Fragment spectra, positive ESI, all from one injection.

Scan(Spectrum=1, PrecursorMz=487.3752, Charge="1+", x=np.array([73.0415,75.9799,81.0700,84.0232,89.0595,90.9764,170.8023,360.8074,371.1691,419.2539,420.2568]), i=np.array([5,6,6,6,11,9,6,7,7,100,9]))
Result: Low-mass fragments fit 89.0595 C4H9O2+, 81.0700 C6H9+. No formula scored well. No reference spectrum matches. RT = 411 s

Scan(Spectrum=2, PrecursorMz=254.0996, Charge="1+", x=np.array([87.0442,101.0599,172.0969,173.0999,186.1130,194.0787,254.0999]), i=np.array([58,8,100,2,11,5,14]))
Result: Tentatively 2-[acetyl(2-acetyloxyethyl)amino]ethyl acetate, CC(=O)OCCN(CCOC(C)=O)C(C)=O (C10H17NO5, [M+Na]+). Class: Carboxylic acids and derivatives. Estimated probability 0.65. RT = 405 s.
Assigned peaks: 87.0442 C4H7O2+; 101.0599 C5H9O2+; 172.0969 C8H14NO3+ loss of C2H3NaO2; 186.1130 C9H16NO3+ loss of CHNaO2; 194.0787 C8H13NNaO3+ loss of C2H4O2; 254.0999 C10H17NNaO5+ precursor
Candidates for C10H17NO5 [M+Na]+, with the chance of each: 2-[acetyl(2-acetyloxyethyl)amino]ethyl acetate, CC(=O)OCCN(CCOC(C)=O)C(C)=O: 0.65; not listed: 0.35

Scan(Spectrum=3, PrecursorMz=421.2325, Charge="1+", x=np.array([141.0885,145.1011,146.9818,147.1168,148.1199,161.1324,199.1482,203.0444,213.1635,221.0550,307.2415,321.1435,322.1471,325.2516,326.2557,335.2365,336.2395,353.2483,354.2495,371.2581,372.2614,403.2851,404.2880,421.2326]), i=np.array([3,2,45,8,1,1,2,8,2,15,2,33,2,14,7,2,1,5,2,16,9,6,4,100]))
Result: [M+Na]+ of C18H39O7P; probably Tri(butoxyethyl)phosphate, CCCCOCCOP(=O)(OCCOCCCC)OCCOCCCC or a near isomer. Class: Organic phosphoric acids and derivatives. Estimated probability 0.71. RT = 388 s.
Assigned peaks: 141.0885 C6H14NaO2+; 145.1011 C11H13+; 146.9818 C2H5NaO4P+; 147.1168 C11H15+; 203.0444 C6H13NaO4P+; 213.1635 C16H21+; 221.0550 C6H15NaO5P+; 321.1435 C12H27NaO6P+; 325.2516 C16H38O4P+ loss of C2HNaO3; 421.2326 C18H39NaO7P+ precursor
Candidates for C18H39O7P [M+Na]+, with the chance of each: Tri(butoxyethyl)phosphate, CCCCOCCOP(=O)(OCCOCCCC)OCCOCCCC: 0.46; tris[2-(2-methylpropoxy)ethyl] phosphate, CC(C)COCCOP(=O)(OCCOCC(C)C)OCCOCC(C)C: 0.21; tris[2-[(2-methylpropan-2-yl)oxy]ethyl] phosphate, CC(C)(C)OCCOP(=O)(OCCOC(C)(C)C)OCCOC(C)(C)C: 0.04; not listed: 0.29

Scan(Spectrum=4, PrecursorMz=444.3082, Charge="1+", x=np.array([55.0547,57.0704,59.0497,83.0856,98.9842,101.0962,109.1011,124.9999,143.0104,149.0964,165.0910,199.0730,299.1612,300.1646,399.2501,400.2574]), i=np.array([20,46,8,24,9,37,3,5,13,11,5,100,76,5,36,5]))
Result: C20H47NO7P+; most likely C20H43O7P as [M+NH4]+. No structure assigned. Class: Organic phosphoric acids and derivatives. Estimated probability 0.88. RT = 390 s.
Assigned peaks: 55.0547 C4H7+; 57.0704 C4H9+; 59.0497 C3H7O+; 83.0856 C6H11+; 98.9842 H4O4P+; 101.0962 C6H13O+; 124.9999 C2H6O4P+; 143.0104 C2H8O5P+; 149.0964 C10H13O+; 165.0910 C10H13O2+; 199.0730 C6H16O5P+; 299.1612 C12H28O6P+; 399.2501 C18H40O7P+ loss of C2H7N

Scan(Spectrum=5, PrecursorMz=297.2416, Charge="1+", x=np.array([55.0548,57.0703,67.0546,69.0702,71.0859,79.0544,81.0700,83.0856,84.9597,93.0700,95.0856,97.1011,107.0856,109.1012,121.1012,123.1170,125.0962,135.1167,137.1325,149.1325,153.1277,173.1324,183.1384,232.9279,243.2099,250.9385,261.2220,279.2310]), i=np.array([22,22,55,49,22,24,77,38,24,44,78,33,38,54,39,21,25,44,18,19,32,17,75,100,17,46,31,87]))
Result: The ion is C18H33O3+. Estimated probability 0.97. RT = 409 s.
Assigned peaks: 55.0548 C4H7+; 57.0703 C4H9+; 67.0546 C5H7+; 69.0702 C5H9+; 71.0859 C5H11+; 79.0544 C6H7+; 81.0700 C6H9+; 83.0856 C6H11+; 93.0700 C7H9+; 95.0856 C7H11+; 97.1011 C7H13+; 107.0856 C8H11+; 109.1012 C8H13+; 121.1012 C9H13+; 123.1170 C9H15+; 125.0962 C8H13O+; 135.1167 C10H15+; 137.1325 C10H17+; 149.1325 C11H17+; 153.1277 C10H17O+; 183.1384 C11H19O2+; 243.2099 C18H27+ loss of 3 H2O; 261.2220 C18H29O+ loss of 2 H2O; 279.2310 C18H31O2+ loss of H2O

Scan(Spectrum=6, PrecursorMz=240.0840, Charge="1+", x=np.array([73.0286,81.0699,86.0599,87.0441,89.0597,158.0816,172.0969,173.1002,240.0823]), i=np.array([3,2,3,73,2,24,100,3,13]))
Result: Best ion formula, uncertain: C9H15NNaO5+. Another ion of the same compound would help confirm this. Estimated probability 0.69. RT = 393 s.
Assigned peaks: 87.0441 C4H7O2+; 158.0816 C7H12NO3+ loss of C2H3NaO2; 172.0969 C8H14NO3+ loss of CHNaO2; 240.0823 C9H15NNaO5+ precursor

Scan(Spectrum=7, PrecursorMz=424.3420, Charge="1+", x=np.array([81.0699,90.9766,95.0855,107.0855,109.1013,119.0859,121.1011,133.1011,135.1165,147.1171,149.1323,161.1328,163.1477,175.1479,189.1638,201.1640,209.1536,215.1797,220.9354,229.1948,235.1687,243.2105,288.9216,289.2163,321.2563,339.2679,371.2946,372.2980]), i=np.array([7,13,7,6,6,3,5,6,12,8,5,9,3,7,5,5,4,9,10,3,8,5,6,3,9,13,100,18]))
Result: [M+NH4]+ of C25H42O4; probably Methyl Deoxycholate, COC(=O)CCC(C)C1CCC2C3CCC4CC(O)CCC4(C)C3CC(O)C12C or a near isomer. Class: Steroids and steroid derivatives. Estimated probability 0.87. RT = 401 s.
Assigned peaks: 81.0699 C6H9+; 95.0855 C7H11+; 107.0855 C8H11+; 109.1013 C8H13+; 121.1011 C9H13+; 133.1011 C10H13+; 135.1165 C10H15+; 147.1171 C11H15+; 149.1323 C11H17+; 161.1328 C12H17+; 175.1479 C13H19+; 189.1638 C14H21+; 201.1640 C15H21+; 209.1536 C13H21O2+; 215.1797 C16H23+; 235.1687 C15H23O2+; 321.2563 C24H33+; 339.2679 C24H35O+ loss of CH11NO3; 371.2946 C25H39O2+ loss of 2 H2O + NH3
Candidates for C25H42O4 [M+NH4]+, with the chance of each: Methyl Deoxycholate, COC(=O)CCC(C)C1CCC2C3CCC4CC(O)CCC4(C)C3CC(O)C12C: 0.38; COC(=O)CCC(C)C1CCC2C3C(O)CC4CC(O)CCC4(C)C3CCC12C: 0.08; COC(=O)CCC(C)C1CCC2C3CC(O)C4CC(O)CCC4(C)C3CCC12C: 0.04; COC(=O)CCC(C)C1CCC2C3CCC4CC(O)CCC4(C)C3C(O)CC12C: 0.03; not listed: 0.47

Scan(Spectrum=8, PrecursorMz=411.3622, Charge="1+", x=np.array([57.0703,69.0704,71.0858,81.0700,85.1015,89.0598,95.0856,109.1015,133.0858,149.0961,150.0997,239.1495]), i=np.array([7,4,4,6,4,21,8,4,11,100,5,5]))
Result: Best ion formula, uncertain: C29H47O+. A better scan would help confirm this. Estimated probability 0.73. RT = 400 s.
Assigned peaks: 57.0703 C4H9+; 71.0858 C5H11+; 81.0700 C6H9+; 95.0856 C7H11+; 149.0961 C10H13O+

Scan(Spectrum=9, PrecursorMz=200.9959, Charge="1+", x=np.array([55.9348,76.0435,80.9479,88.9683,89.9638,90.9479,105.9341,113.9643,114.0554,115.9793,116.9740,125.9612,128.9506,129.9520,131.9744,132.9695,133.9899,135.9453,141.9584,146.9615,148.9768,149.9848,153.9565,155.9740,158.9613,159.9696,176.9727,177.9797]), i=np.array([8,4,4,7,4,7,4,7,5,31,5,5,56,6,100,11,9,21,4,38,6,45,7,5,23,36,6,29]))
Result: Likely inorganic or metal-containing ion. Estimated probability 0.80. RT = 409 s

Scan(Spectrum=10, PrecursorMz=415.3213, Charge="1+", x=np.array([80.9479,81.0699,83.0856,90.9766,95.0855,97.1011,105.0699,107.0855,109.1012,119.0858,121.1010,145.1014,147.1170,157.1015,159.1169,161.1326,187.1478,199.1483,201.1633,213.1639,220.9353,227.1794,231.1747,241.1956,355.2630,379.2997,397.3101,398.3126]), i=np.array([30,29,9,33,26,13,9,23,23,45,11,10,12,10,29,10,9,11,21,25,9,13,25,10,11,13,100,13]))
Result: Tentatively trihydroxycholestanoic acid, CC(CCCC(C)C1CCC2C3C(O)CC4CC(O)CCC4(C)C3CC(O)C12C)C(=O)O or a related isomer (C27H46O5, [M+H-2H2O]+). Class: Steroids and steroid derivatives. Estimated probability 0.62. RT = 408 s.
Assigned peaks: 81.0699 C6H9+; 83.0856 C6H11+; 95.0855 C7H11+; 97.1011 C7H13+; 105.0699 C8H9+; 107.0855 C8H11+; 109.1012 C8H13+; 119.0858 C9H11+; 121.1010 C9H13+; 145.1014 C11H13+; 147.1170 C11H15+; 157.1015 C12H13+; 159.1169 C12H15+; 161.1326 C12H17+; 187.1478 C14H19+; 199.1483 C15H19+; 201.1633 C15H21+; 213.1639 C16H21+; 227.1794 C17H23+; 231.1747 C16H23O+; 241.1956 C18H25+; 355.2630 C24H35O2+ loss of C3H8O; 379.2997 C27H39O+ loss of 2 H2O; 397.3101 C27H41O2+ loss of H2O
Candidates for C27H46O5 [M+H-2H2O]+, with the chance of each: trihydroxycholestanoic acid, CC(CCCC(C)C1CCC2C3C(O)CC4CC(O)CCC4(C)C3CC(O)C12C)C(=O)O: 0.08; CCC1C(O)C2C(CC(O)C3(C)C(C(C)CC(C)C(=O)O)CCC23)C2(C)CCC(O)CC12: 0.03; not listed: 0.89

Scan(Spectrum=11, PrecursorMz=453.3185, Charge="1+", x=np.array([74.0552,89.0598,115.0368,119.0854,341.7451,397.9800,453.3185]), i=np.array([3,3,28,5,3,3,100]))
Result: C24H46NaO6+; most likely C24H46O6 as [M+Na]+. No structure assigned. Estimated probability 0.70. RT = 392 s.
Assigned peaks: 115.0368 C3H8NaO3+; 119.0854 C9H11+; 453.3185 C24H46NaO6+ precursor
Candidates for C24H46O6 [M+Na]+, with the chance of each: Sorbitan stearate, CCCCCCCCCCCCCCCCCC(=O)OCC(O)C1OCC(O)C1O: 0.25; not listed: 0.75

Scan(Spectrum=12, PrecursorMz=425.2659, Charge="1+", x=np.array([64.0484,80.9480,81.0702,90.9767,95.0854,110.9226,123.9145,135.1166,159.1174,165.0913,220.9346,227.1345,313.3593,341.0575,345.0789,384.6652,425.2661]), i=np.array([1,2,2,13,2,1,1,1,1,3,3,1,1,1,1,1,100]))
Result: The ion is C25H38NaO4+. A better scan would help confirm this. RT = 390 s

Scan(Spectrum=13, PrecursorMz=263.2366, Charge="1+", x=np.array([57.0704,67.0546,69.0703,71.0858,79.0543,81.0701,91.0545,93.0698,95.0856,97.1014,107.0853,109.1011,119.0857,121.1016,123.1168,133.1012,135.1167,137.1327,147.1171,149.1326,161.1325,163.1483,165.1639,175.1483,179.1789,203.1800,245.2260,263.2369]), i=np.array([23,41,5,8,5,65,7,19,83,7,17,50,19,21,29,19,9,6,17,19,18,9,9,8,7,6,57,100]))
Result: The ion is C18H31O+. Class: Fatty Acyls. Estimated probability 1.00. RT = 391 s.
Assigned peaks: 57.0704 C4H9+; 67.0546 C5H7+; 69.0703 C5H9+; 71.0858 C5H11+; 79.0543 C6H7+; 81.0701 C6H9+; 91.0545 C7H7+; 93.0698 C7H9+; 95.0856 C7H11+; 97.1014 C7H13+; 107.0853 C8H11+; 109.1011 C8H13+; 119.0857 C9H11+; 121.1016 C9H13+; 123.1168 C9H15+; 133.1012 C10H13+; 135.1167 C10H15+; 137.1327 C10H17+; 147.1171 C11H15+; 149.1326 C11H17+; 161.1325 C12H17+; 163.1483 C12H19+; 165.1639 C12H21+ loss of C6H10O; 175.1483 C13H19+ loss of C5H12O; 179.1789 C13H23+ loss of C5H8O; 203.1800 C15H23+ loss of C3H8O; 245.2260 C18H29+ loss of H2O; 263.2369 C18H31O+ precursor

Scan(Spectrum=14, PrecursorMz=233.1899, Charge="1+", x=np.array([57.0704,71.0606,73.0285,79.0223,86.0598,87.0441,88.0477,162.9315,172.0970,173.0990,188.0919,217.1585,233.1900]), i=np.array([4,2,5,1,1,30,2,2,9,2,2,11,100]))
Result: The ion is C16H25O+. A better scan would help confirm this. RT = 410 s

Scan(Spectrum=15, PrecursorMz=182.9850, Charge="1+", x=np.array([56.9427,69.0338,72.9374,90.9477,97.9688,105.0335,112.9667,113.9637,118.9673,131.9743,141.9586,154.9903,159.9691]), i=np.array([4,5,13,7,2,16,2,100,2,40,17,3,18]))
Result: Likely inorganic or metal-containing ion. Estimated probability 0.80. RT = 412 s

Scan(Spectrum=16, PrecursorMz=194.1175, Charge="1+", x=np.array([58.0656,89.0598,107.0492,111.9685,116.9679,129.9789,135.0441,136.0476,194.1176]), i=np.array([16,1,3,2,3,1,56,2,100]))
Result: Tentatively (4-carboxyphenyl)methyl-trimethylazanium, C[N+](C)(C)Cc1ccc(C(=O)O)cc1 (C11H16NO2, [M]+). Estimated probability 0.58. RT = 414 s.
Assigned peaks: 58.0656 C3H8N+; 107.0492 C7H7O+ loss of C4H9NO; 135.0441 C8H7O2+ loss of C3H9N; 194.1176 C11H16NO2+ precursor
Candidates for C11H16NO2 [M]+, with the chance of each: (4-carboxyphenyl)methyl-trimethylazanium, C[N+](C)(C)Cc1ccc(C(=O)O)cc1: 0.58; (3-carboxyphenyl)methyl-trimethylazanium, C[N+](C)(C)Cc1cccc(C(=O)O)c1: 0.06; not listed: 0.36

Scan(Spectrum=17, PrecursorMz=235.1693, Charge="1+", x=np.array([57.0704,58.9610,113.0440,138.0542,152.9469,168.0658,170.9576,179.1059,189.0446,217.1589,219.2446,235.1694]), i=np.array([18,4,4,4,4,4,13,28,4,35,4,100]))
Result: C15H23O2+; most likely C15H22O2 as [M+H]+. No structure assigned. A better scan would help confirm this. Estimated probability 0.73. RT = 391 s.
Assigned peaks: 57.0704 C4H9+; 179.1059 C11H15O2+ loss of C4H8; 217.1589 C15H21O+ loss of H2O; 235.1694 C15H23O2+ precursor
Candidates for C15H22O2 [M+H]+, with the chance of each: CC(C)C1=CC(C)(C)CC2=C1C(=O)CC2(C)O: 0.06; 3,5-Ditert-butyl-4-hydroxybenzaldehyde, CC(C)(C)c1cc(C=O)cc(C(C)(C)C)c1O: 0.05; 1-(3-tert-butyl-2-hydroxy-5,6-dimethylphenyl)propan-1-one, CCC(=O)c1c(C)c(C)cc(C(C)(C)C)c1O: 0.03; not listed: 0.86

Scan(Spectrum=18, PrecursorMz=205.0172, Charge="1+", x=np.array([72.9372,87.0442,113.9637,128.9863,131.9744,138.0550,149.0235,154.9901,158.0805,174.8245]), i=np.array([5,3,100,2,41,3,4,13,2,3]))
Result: Likely inorganic or metal-containing ion. Estimated probability 0.80. RT = 393 s

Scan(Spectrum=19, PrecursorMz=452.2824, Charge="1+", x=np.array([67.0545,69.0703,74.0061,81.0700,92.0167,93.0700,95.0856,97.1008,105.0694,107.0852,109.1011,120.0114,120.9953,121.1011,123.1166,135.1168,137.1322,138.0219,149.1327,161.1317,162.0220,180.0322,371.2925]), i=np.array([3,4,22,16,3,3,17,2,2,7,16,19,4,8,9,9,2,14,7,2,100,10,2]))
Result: Tentatively CC(=O)NC(CS(=O)CC=C(C)CCC=C(C)CCC=C(C)CCC=C(C)C)C(=O)O (C25H41NO4S, [M+H]+). Estimated probability 0.53. RT = 400 s.
Assigned peaks: 69.0703 C5H9+; 74.0061 C2H4NS+; 81.0700 C6H9+; 95.0856 C7H11+; 107.0852 C8H11+; 109.1011 C8H13+; 120.0114 C3H6NO2S+; 121.1011 C9H13+; 123.1166 C9H15+; 135.1168 C10H15+; 138.0219 C3H8NO3S+; 149.1327 C11H17+; 162.0220 C5H8NO3S+; 180.0322 C5H10NO4S+
Candidates for C25H41NO4S [M+H]+, with the chance of each: CC(=O)NC(CS(=O)CC=C(C)CCC=C(C)CCC=C(C)CCC=C(C)C)C(=O)O: 0.53; not listed: 0.47

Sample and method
Organism: Mus musculus
MS platform: Q Exactive
Preparation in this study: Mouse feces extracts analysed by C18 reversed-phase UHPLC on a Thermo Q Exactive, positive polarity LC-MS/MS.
Genotype: wild type
Material: feces
Medium: low-fat diet
Dataset: SEED - Fpr1
MassIVE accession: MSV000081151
